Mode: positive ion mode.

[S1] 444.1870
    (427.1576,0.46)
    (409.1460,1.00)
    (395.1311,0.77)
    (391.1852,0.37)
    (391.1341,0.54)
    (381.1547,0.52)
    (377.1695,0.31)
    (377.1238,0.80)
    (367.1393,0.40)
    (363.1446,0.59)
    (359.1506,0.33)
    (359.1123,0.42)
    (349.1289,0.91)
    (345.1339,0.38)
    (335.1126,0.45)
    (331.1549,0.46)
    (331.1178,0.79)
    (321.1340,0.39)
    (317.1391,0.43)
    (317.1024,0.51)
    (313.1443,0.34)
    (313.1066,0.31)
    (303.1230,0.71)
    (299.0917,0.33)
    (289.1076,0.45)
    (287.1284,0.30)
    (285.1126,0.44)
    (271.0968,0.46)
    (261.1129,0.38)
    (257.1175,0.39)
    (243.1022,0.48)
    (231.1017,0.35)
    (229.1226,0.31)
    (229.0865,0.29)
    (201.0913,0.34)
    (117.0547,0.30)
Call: The ion is C20H30NO10+. Confidence 1.00. RT = 5.7 min.
Peaks:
m/z 117.0547 C5H9O3+
m/z 201.0913 C13H13O2+
m/z 229.0865 C14H13O3+
m/z 229.1226 C15H17O2+
m/z 231.1017 C14H15O3+
m/z 243.1022 C15H15O3+
m/z 261.1129 C15H17O4+ (loss of C5H13NO6)
m/z 285.1126 C17H17O4+ (loss of C3H13NO6)
m/z 287.1284 C17H19O4+ (loss of C3H11NO6)
m/z 299.0917 C17H15O5+ (loss of C3H15NO5)
m/z 303.1230 C17H19O5+ (loss of C3H11NO5)
m/z 313.1066 C18H17O5+ (loss of C2H13NO5)
m/z 313.1443 C19H21O4+ (loss of CH9NO6)
m/z 317.1024 C17H17O6+ (loss of C3H13NO4)
m/z 317.1391 C18H21O5+ (loss of C2H9NO5)
m/z 321.1340 C17H21O6+ (loss of C3H9NO4)
m/z 331.1178 C18H19O6+ (loss of C2H11NO4)
m/z 331.1549 C19H23O5+ (loss of CH7NO5)
m/z 335.1126 C17H19O7+ (loss of C3H11NO3)
m/z 345.1339 C19H21O6+ (loss of CH9NO4)
m/z 349.1289 C18H21O7+ (loss of C2H9NO3)
m/z 359.1123 C19H19O7+ (loss of CH11NO3)
m/z 363.1446 C19H23O7+ (loss of CH7NO3)
m/z 367.1393 C18H23O8+ (loss of C2H7NO2)
m/z 377.1238 C19H21O8+ (loss of CH9NO2)
m/z 377.1695 C16H27NO9+•
m/z 381.1547 C19H25O8+ (loss of CH5NO2)
m/z 391.1852 C17H29NO9+•

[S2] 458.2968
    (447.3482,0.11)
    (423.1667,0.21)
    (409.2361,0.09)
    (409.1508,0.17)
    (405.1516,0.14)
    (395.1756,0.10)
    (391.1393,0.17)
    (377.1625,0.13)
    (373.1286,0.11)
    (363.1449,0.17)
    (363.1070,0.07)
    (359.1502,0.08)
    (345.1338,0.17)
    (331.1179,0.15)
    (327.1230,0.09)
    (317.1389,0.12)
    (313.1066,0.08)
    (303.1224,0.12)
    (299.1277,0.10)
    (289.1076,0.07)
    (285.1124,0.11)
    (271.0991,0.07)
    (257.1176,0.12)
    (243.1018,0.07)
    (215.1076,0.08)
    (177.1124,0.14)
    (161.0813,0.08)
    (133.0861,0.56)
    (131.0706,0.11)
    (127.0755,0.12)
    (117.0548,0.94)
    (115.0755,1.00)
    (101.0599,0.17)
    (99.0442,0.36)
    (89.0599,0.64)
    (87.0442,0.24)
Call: Likely formula C20H40O10 ([M+NH4]+, ion C20H44NO10+). Confidence 0.87. RT = 5.7 min.
Peaks:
m/z 87.0442 C4H7O2+
m/z 89.0599 C4H9O2+
m/z 99.0442 C5H7O2+
m/z 101.0599 C5H9O2+
m/z 115.0755 C6H11O2+
m/z 117.0548 C5H9O3+
m/z 127.0755 C7H11O2+
m/z 131.0706 C6H11O3+
m/z 133.0861 C6H13O3+
m/z 161.0813 C7H13O4+
m/z 177.1124 C8H17O4+
m/z 215.1076 C14H15O2+
m/z 243.1018 C15H15O3+

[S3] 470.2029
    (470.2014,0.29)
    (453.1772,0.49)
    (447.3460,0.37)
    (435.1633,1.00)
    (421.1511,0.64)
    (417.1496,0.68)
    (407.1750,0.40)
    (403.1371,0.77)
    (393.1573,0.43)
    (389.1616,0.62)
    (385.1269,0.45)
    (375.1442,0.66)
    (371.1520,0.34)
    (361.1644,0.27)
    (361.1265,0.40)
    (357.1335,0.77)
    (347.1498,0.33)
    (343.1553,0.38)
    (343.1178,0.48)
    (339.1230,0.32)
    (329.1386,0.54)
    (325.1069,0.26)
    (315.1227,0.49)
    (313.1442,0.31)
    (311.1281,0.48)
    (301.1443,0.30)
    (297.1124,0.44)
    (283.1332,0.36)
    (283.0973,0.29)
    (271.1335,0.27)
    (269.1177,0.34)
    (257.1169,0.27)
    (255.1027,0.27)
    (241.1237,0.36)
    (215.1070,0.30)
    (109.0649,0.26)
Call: Likely formula C22H28O10 ([M+NH4]+, ion C22H32NO10+). Confidence 0.97. RT = 5.7 min.
Peaks:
m/z 109.0649 C7H9O+
m/z 215.1070 C14H15O2+
m/z 241.1237 C16H17O2+
m/z 255.1027 C16H15O3+
m/z 257.1169 C16H17O3+
m/z 271.1335 C17H19O3+ (loss of C5H13NO7)
m/z 301.1443 C18H21O4+ (loss of C4H11NO6)
m/z 311.1281 C19H19O4+ (loss of C3H13NO6)
m/z 313.1442 C19H21O4+ (loss of C3H11NO6)
m/z 325.1069 C19H17O5+ (loss of C3H15NO5)
m/z 329.1386 C19H21O5+ (loss of C3H11NO5)
m/z 339.1230 C20H19O5+ (loss of C2H13NO5)
m/z 343.1178 C19H19O6+ (loss of C3H13NO4)
m/z 343.1553 C20H23O5+ (loss of C2H9NO5)
m/z 347.1498 C19H23O6+ (loss of C3H9NO4)
m/z 357.1335 C20H21O6+ (loss of C2H11NO4)
m/z 361.1644 C20H25O6+ (loss of C2H7NO4)
m/z 375.1442 C20H23O7+ (loss of C2H9NO3)
m/z 421.1511 C21H25O9+ (loss of CH7NO)
m/z 453.1772 C22H29O10+ (loss of NH3)
m/z 470.2014 C22H32NO10+ precursor

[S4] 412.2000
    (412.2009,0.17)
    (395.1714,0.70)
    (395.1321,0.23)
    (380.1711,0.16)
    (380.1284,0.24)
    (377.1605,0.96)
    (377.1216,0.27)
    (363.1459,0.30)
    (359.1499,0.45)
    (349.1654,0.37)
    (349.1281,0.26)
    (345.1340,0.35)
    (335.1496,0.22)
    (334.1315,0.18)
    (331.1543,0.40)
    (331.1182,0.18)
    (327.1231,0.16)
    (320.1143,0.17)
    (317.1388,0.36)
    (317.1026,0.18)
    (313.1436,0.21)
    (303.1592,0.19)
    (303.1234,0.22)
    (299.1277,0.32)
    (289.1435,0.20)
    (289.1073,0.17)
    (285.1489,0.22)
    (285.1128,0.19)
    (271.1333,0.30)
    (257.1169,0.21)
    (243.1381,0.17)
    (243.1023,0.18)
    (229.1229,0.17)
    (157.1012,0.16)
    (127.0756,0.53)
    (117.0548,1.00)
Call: Small ions: 157.1012 C12H13+, 127.0756 C7H11O2+, 117.0548 C5H9O3+. No confident formula. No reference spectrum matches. RT = 5.6 min

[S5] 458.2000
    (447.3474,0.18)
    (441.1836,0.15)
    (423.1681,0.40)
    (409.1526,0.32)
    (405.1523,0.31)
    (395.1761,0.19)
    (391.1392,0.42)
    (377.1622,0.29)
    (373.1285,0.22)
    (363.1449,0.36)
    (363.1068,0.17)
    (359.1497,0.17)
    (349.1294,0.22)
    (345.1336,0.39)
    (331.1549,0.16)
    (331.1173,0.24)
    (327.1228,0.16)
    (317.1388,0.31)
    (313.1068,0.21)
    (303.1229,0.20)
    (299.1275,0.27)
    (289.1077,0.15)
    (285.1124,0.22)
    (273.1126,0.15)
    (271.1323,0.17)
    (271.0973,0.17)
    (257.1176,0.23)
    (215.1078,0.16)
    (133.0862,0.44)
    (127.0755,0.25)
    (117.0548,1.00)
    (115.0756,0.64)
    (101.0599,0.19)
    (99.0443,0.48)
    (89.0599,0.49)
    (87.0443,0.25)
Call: Small ions: 133.0862 C6H13O3+, 127.0755 C7H11O2+, 117.0548 C5H9O3+, 115.0756 C6H11O2+, 101.0599 C5H9O2+, 99.0443 C5H7O2+, 89.0599 C4H9O2+, 87.0443 C4H7O2+. Ranked ion formulas (unconfirmed): C19H33NNaO10+ (75% of fragment height). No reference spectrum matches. RT = 5.7 min

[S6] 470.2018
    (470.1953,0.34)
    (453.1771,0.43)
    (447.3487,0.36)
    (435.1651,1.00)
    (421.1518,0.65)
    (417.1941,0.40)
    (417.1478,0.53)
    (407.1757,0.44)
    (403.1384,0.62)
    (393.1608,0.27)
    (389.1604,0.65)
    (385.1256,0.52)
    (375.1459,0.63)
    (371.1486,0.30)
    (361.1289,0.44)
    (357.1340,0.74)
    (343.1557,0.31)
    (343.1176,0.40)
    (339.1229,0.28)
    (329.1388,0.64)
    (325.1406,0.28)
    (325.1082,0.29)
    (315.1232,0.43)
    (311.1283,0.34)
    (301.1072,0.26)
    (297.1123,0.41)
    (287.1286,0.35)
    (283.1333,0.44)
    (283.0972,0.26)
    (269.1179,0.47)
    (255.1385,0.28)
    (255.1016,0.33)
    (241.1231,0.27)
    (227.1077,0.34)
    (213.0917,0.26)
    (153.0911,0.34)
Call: Likely formula C22H28O10 ([M+NH4]+, ion C22H32NO10+). Confidence 0.89. RT = 5.6 min.
Peaks:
m/z 153.0911 C9H13O2+
m/z 213.0917 C14H13O2+
m/z 227.1077 C15H15O2+
m/z 241.1231 C16H17O2+
m/z 255.1016 C16H15O3+
m/z 255.1385 C17H19O2+
m/z 287.1286 C17H19O4+ (loss of C5H13NO6)
m/z 311.1283 C19H19O4+ (loss of C3H13NO6)
m/z 325.1082 C19H17O5+ (loss of C3H15NO5)
m/z 329.1388 C19H21O5+ (loss of C3H11NO5)
m/z 339.1229 C20H19O5+ (loss of C2H13NO5)
m/z 343.1176 C19H19O6+ (loss of C3H13NO4)
m/z 343.1557 C20H23O5+ (loss of C2H9NO5)
m/z 357.1340 C20H21O6+ (loss of C2H11NO4)
m/z 361.1289 C19H21O7+ (loss of C3H11NO3)
m/z 371.1486 C21H23O6+ (loss of CH9NO4)
m/z 389.1604 C21H25O7+ (loss of CH7NO3)
m/z 403.1384 C21H23O8+ (loss of CH9NO2)
m/z 435.1651 C22H27O9+ (loss of H2O + NH3)
m/z 453.1771 C22H29O10+ (loss of NH3)

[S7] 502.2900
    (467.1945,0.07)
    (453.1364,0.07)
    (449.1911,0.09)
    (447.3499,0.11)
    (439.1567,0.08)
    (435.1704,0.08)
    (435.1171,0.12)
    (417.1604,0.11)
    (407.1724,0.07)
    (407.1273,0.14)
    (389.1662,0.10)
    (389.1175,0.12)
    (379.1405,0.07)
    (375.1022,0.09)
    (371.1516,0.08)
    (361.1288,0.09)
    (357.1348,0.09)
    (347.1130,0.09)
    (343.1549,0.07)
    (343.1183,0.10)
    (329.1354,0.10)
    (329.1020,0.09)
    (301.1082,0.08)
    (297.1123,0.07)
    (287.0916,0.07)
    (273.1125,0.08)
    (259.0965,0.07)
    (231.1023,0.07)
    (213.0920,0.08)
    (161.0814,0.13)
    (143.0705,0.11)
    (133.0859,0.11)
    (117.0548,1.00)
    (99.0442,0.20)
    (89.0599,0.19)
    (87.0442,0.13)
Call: Small ions: 161.0814 C7H13O4+, 143.0705 C7H11O3+, 133.0859 C6H13O3+, 117.0548 C5H9O3+, 99.0442 C5H7O2+, 89.0599 C4H9O2+, 87.0442 C4H7O2+. No confident formula. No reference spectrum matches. RT = 5.6 min

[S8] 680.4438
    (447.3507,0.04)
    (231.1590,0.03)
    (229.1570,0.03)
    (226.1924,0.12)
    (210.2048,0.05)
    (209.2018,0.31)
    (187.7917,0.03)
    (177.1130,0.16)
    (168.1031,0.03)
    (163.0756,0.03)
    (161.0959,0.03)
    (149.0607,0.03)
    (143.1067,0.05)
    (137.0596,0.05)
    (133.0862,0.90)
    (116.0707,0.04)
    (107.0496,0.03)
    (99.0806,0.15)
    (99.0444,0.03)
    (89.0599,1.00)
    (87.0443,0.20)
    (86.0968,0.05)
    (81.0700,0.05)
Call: Likely formula C30H62O15 ([M+NH4]+, ion C30H66NO15+). Likely class: Organooxygen compounds. Confidence 0.82. RT = 5.7 min.
Peaks:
m/z 81.0700 C6H9+
m/z 87.0443 C4H7O2+
m/z 89.0599 C4H9O2+
m/z 99.0806 C6H11O+
m/z 133.0862 C6H13O3+
m/z 137.0596 C8H9O2+
m/z 143.1067 C8H15O2+
m/z 177.1130 C8H17O4+
Chance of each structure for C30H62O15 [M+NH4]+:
OCCOCCOCCOCCOCCOCCOCCCCOCCOCCOCCOCCOCCOCCOCCO: 0.18
CCC(COCCOCCOCCOCCO)(COCCOCCOCCOCCO)COCCOCCOCCOCCO (in silico): 0.04
none of these: 0.78

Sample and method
Source given for the study: environmental samples
MS platform: Q Exactive
Sample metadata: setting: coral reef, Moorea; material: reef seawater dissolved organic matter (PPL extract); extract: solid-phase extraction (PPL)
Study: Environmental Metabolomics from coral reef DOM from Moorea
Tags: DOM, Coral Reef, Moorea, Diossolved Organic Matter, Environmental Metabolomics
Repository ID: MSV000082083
